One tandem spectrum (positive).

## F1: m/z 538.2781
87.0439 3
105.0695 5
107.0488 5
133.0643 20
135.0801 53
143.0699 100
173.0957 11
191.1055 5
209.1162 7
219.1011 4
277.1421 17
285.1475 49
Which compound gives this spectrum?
Ion formula probably C29H41NNaO7+. This ion alone may not settle the call. Estimated probability 0.61. tR 323 s.
Peak formulas, by exact mass: 105.0695 C8H9+; 107.0488 C7H7O+; 133.0643 C9H9O+; 135.0801 C9H11O+; 143.0699 C7H11O3+; 173.0957 C12H13O+; 191.1055 C12H15O2+; 209.1162 C12H17O3+; 285.1475 C18H21O3+

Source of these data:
Species: Homo sapiens
Mass spectrometer: Q Exactive
Study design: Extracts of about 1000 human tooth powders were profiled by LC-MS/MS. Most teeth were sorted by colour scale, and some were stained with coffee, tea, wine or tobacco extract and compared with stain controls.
Extract: methanol-water (1:1)
Clinical group: no disease reported
Material: tooth powder
Method: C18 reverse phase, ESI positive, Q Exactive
Title: phase2 1000 teeth
Accession: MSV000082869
